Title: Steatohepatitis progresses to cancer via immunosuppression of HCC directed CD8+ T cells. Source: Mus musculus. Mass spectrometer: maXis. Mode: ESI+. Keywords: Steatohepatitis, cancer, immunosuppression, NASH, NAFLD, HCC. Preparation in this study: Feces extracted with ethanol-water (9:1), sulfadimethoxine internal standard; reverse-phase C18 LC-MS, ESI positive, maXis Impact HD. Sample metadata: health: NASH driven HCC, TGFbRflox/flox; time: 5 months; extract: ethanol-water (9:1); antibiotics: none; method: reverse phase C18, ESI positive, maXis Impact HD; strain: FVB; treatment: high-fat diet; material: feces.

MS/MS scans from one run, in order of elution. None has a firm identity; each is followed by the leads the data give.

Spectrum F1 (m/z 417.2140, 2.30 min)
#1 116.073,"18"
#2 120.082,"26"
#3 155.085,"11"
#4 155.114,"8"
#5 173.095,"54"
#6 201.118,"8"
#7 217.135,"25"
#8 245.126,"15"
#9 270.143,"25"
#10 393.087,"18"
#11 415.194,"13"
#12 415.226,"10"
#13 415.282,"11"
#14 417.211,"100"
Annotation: Likely formula C21H28N4O5 ([M+H]+, ion C21H29N4O5+).

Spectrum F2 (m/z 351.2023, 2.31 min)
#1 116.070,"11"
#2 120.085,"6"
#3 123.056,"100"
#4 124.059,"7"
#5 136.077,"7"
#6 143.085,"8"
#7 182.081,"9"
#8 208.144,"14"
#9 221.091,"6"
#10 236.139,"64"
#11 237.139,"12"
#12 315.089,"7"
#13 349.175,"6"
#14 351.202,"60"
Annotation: Tentative composition C17H27N4O4+. Estimated probability 0.54.
Annotated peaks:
  m/z 116.070 C5H10NO2+
  m/z 123.056 C6H7N2O+
  m/z 136.077 C8H10NO+
  m/z 143.085 C11H11+
  m/z 182.081 C9H12NO3+
  m/z 208.144 C11H18N3O+
  m/z 221.091 C11H13N2O3+
  m/z 236.139 C12H18N3O2+
  m/z 351.202 C17H27N4O4+ precursor

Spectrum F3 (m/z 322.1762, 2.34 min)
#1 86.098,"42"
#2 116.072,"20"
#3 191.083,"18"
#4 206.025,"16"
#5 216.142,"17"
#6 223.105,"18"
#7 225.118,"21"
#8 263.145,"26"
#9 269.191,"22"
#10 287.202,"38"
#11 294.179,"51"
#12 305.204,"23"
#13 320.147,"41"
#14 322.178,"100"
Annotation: Tentative composition C16H24N3O4+. Some main peaks are unassigned, so the spectrum may be mixed.

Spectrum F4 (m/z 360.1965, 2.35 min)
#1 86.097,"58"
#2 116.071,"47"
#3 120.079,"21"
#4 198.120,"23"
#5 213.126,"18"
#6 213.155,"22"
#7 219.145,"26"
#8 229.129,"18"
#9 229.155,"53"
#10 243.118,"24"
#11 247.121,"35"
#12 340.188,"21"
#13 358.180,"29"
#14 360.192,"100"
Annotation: By mass alone: 116.071 C5H10NO2+, 86.097 C5H12N+. Formula: undetermined. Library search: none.

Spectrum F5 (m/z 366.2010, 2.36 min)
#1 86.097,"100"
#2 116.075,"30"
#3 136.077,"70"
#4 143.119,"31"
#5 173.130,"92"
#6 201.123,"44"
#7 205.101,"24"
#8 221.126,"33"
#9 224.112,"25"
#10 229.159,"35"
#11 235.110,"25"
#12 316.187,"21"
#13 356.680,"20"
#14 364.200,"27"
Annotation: The ion is C18H28N3O5+. A better scan would help confirm this.

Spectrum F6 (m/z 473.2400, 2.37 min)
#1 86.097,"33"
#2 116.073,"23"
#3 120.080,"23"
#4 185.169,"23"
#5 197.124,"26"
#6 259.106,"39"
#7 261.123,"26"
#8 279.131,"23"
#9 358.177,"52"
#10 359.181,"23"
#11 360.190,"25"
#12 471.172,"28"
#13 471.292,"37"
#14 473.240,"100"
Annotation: Tentative composition C24H33N4O6+. The call may need more than this one scan. Estimated probability 0.61.
Candidates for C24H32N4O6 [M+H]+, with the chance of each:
  CC(C)C(NC(=O)C1CCCN1C(=O)C(Cc1ccccc1)NC(=O)C1CCC(=O)N1)C(=O)O (in silico) 11%
  other 89%
Annotated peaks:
  m/z 86.097 C5H12N+
  m/z 120.080 C8H10N+
  m/z 197.124 C5H17N4O4+
  m/z 259.106 C14H15N2O3+
  m/z 261.123 C14H17N2O3+
  m/z 279.131 C9H19N4O6+
  m/z 358.177 C19H24N3O4+
  m/z 360.190 C19H26N3O4+
  m/z 473.240 C24H33N4O6+ precursor

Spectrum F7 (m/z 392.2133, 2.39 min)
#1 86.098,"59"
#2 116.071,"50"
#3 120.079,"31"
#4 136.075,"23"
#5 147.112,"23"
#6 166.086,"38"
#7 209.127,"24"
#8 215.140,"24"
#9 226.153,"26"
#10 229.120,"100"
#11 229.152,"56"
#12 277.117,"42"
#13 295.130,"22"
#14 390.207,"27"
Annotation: By mass alone: 147.112 C6H15N2O2+, 116.071 C5H10NO2+. Formula: undetermined. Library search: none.

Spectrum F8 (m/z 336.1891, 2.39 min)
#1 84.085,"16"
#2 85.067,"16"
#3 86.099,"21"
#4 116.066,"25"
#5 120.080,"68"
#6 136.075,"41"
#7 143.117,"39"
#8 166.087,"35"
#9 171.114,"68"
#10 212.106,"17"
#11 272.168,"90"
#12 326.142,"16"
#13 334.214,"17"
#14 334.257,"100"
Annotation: Tentative composition C17H26N3O4+. A better scan would help confirm this.

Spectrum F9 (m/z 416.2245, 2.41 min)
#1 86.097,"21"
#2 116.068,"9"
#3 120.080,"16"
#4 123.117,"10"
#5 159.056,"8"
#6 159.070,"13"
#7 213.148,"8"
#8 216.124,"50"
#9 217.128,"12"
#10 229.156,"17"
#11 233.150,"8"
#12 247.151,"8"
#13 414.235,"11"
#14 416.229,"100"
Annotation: Mass differences fit C8H13NO5 to 213.148. By mass alone: 123.117 C9H15+, 120.080 C8H10N+, 86.097 C5H12N+. Formula: undetermined. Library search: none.

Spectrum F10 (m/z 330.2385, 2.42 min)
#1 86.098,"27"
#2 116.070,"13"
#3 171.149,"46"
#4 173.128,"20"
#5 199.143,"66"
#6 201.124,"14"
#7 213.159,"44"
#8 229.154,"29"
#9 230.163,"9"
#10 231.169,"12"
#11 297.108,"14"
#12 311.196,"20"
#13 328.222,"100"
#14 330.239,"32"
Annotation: Likely formula C16H31N3O4 ([M+H]+, ion C16H32N3O4+). Estimated probability 0.94.
Annotated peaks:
  m/z 116.070 C5H10NO2+
  m/z 171.149 C9H19N2O+
  m/z 173.128 C8H17N2O2+
  m/z 199.143 C10H19N2O2+
  m/z 201.124 C9H17N2O3+
  m/z 213.159 C11H21N2O2+
  m/z 229.154 C11H21N2O3+
  m/z 231.169 C11H23N2O3+ (loss of C5H9NO)
  m/z 330.239 C16H32N3O4+ precursor

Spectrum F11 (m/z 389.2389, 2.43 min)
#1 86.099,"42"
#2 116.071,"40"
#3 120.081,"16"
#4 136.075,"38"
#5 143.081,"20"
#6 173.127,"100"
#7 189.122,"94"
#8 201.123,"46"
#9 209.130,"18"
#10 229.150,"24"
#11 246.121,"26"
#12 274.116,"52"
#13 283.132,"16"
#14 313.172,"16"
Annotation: The ion is C17H33N4O6+. A better scan would help confirm this.

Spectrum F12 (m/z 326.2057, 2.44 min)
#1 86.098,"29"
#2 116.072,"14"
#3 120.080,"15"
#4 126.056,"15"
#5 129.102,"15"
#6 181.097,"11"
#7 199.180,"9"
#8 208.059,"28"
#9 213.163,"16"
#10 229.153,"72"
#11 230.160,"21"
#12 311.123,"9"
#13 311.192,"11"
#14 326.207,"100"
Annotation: Tentative composition C16H28N3O4+. A better scan would help confirm this.

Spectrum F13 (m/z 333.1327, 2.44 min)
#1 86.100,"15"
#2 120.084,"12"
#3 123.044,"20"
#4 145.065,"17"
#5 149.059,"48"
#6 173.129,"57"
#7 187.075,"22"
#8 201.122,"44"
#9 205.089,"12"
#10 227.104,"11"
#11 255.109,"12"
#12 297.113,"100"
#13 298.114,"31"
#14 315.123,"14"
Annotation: Reads as calcium adduct ion (CaC12H25N2O6+). Estimated probability 0.50.

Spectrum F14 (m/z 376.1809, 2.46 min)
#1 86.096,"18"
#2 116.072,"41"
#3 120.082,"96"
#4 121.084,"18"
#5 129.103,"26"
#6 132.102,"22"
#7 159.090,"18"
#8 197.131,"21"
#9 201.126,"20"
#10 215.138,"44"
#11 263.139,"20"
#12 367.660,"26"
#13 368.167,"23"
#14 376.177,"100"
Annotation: By mass alone: 129.103 C6H13N2O+, 120.082 C8H10N+, 116.072 C5H10NO2+, 86.096 C5H12N+. Formula: undetermined. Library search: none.

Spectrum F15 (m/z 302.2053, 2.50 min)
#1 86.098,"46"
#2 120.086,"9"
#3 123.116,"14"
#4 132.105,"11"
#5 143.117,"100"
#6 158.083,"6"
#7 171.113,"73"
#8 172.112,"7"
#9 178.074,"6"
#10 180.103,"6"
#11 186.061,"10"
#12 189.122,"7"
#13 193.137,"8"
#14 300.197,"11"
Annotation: Likely formula C14H27N3O4 ([M+H]+, ion C14H28N3O4+). A better scan would help confirm this. Estimated probability 0.79.
Candidates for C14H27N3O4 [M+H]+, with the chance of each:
  Ala-Leu-Val, CC(C)CC(NC(=O)C(C)N)C(=O)NC(C(=O)O)C(C)C 13%
  Ala-Ile-Val, CCC(C)C(NC(=O)C(C)N)C(=O)NC(C(=O)O)C(C)C 7%
  other 80%
Annotated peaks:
  m/z 123.116 C9H15+
  m/z 143.117 C7H15N2O+
  m/z 171.113 C8H15N2O2+
  m/z 172.112 C12H14N+
